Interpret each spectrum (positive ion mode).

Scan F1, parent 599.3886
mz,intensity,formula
81.070,6,C6H9+
84.081,30,C5H10N+
89.060,6,
102.092,96,C5H12NO+
119.086,16,C9H11+
123.117,39,
128.107,8,C7H14NO+
159.065,7,C7H11O4+
166.159,15,C11H20N+
184.170,89,C11H22NO+
185.173,8,
202.107,17,C9H16NO4+
216.123,100,C10H18NO4+
217.126,6,
285.181,9,C14H25N2O4+
298.201,43,C16H28NO4+
299.204,5,
302.196,13,C15H28NO5+
385.270,21,C20H37N2O5+
498.286,10,
499.297,10,
599.390,16,C31H55N2O9+ (precursor)
Result: Ion formula probably C31H55N2O9+. It comes off at 79 s.

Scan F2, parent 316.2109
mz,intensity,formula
62.061,5,C2H8NO+
80.948,8,
81.070,3,
82.945,4,
84.081,3,
98.107,3,
102.092,100,C5H12NO+
103.095,4,
115.039,5,C5H7O3+
123.117,30,
128.107,5,C7H14NO+
159.065,9,C7H11O4+
176.092,20,C7H14NO4+
184.170,4,C11H22NO+
186.912,3,
216.123,69,C10H18NO4+
217.126,7,
238.216,3,
254.212,7,C15H28NO2+
256.227,10,
266.892,3,
316.212,46,C16H30NO5+ (precursor)
Result: [M+H]+ of C16H29NO5; best candidate, uncertain: COC(=O)CCC(=O)OCCN1C(C)(C)CC(O)CC1(C)C. It comes off at 81 s.
Chance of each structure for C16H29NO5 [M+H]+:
  COC(=O)CCC(=O)OCCN1C(C)(C)CC(O)CC1(C)C, p=61%
  C=C(CC(=O)OC)OOCCN1C(C)(C)CC(O)CC1(C)C, p=7%
  COC(=O)CCC(=O)OCCN1C(C)(C)CCC(O)C1(C)C, p=5%
  something else, p=27%

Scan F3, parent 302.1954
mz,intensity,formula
57.071,1,
62.061,5,C2H8NO+
80.948,1,
81.070,2,
98.104,2,
102.092,100,C5H12NO+
103.095,3,
123.117,41,
124.120,3,
128.107,4,C7H14NO+
145.049,3,
162.076,11,C6H12NO4+
184.170,1,
186.912,17,
202.107,35,C9H16NO4+
203.111,1,
204.923,9,
240.233,1,
244.871,14,
245.078,4,
250.915,1,
302.196,51,C15H28NO5+ (precursor)
Result: [M+H]+ of C15H27NO5; a weak lead is CC1(C)CC(OC(=O)CCC(=O)O)CC(C)(C)N1CCO or something close to it. It comes off at 85 s.
Chance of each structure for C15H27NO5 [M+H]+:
  CC1(C)CC(O)CC(C)(C)N1CCOC(=O)CCC(=O)O, p=30%
  CC1(C)CC(OC(=O)CCC(=O)O)CC(C)(C)N1CCO, p=30%
  something else, p=40%

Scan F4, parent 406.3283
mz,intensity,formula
80.948,11,
81.070,1,
82.945,6,
84.082,2,
90.977,4,
98.103,1,
98.108,1,
102.092,6,C5H12NO+
120.058,2,
122.054,1,
123.117,5,
164.920,3,
164.931,4,
202.107,4,
220.937,1,
244.871,5,
290.864,1,
318.300,3,
360.324,100,C22H43NNaO+
360.370,2,
361.327,20,
406.329,18,C23H45NNaO3+ (precursor)
Result: C23H45NNaO3+; most likely C23H45NO3 as [M+Na]+. No structure assigned. Another ion of the same compound would help confirm this. It comes off at 86 s.

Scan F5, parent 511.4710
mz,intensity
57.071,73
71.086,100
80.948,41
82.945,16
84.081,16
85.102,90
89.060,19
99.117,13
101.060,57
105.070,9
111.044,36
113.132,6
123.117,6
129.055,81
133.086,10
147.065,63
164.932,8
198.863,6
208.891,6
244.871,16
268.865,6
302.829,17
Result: Low-mass fragments fit 133.086 C6H13O3+, 129.055 C6H9O3+, 113.132 C8H17+, 111.044 C6H7O2+, 105.070 C8H9+, 101.060 C5H9O2+, 99.117 C7H15+, 89.060 C4H9O2+, 85.102 C6H13+, 84.081 C5H10N+, 71.086 C5H11+, 57.071 C4H9+. Formula: undetermined. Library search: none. It comes off at 87 s.

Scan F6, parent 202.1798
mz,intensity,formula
62.061,10,C2H8NO+
80.948,2,
82.946,2,
84.081,1,
85.065,1,
86.097,1,
102.092,39,C5H12NO+
103.095,2,
112.112,1,
123.117,3,
129.139,1,
133.050,1,
145.050,1,
145.101,1,
146.118,2,C7H16NO2+
157.050,1,
157.101,1,
159.117,1,
174.128,1,
186.091,1,
187.099,4,
202.180,100,C11H24NO2+ (precursor)
Result: [M+H]+ of C11H23NO2, probably 4-Hydroxy-1-(2-hydroxyethyl)-2,2,6,6-tetramethylpiperidine, CC1(C)CC(O)CC(C)(C)N1CCO. It comes off at 90 s.
Chance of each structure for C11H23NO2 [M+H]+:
  4-Hydroxy-1-(2-hydroxyethyl)-2,2,6,6-tetramethylpiperidine, CC1(C)CC(O)CC(C)(C)N1CCO, p=75%
  1-(2-hydroxyethyl)-2,2,5,6-tetramethylpiperidin-4-ol, CC1C(O)CC(C)(C)N(CCO)C1C, p=4%
  1-(2-hydroxyethyl)-2,2,5,5-tetramethylpiperidin-4-ol, CC1(C)CN(CCO)C(C)(C)CC1O, p=4%
  something else, p=17%

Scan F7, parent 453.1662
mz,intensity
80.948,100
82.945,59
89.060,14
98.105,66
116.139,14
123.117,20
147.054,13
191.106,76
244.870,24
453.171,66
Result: Low-mass fragments fit 89.060 C4H9O2+. Formula: undetermined. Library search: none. It comes off at 100 s.

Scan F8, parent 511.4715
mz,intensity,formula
57.071,71,C4H9+
71.086,100,C5H11+
72.090,4,
80.948,40,
82.946,15,
83.050,4,C5H7O+
85.102,85,C6H13+
86.105,4,
89.060,12,
90.977,5,
99.117,12,C7H15+
101.060,52,C5H9O2+
105.070,4,
111.044,38,C6H7O2+
113.132,7,C8H17+
127.148,4,
129.055,76,C6H9O3+
133.086,8,
147.065,69,C6H11O4+
306.841,4,
316.869,6,
409.000,4,
Result: Ion formula C32H63O4+; adduct and structure open. A better scan would help confirm this. It comes off at 111 s.

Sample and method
MS platform: Q Exactive Plus
Run type: pooled QC
Data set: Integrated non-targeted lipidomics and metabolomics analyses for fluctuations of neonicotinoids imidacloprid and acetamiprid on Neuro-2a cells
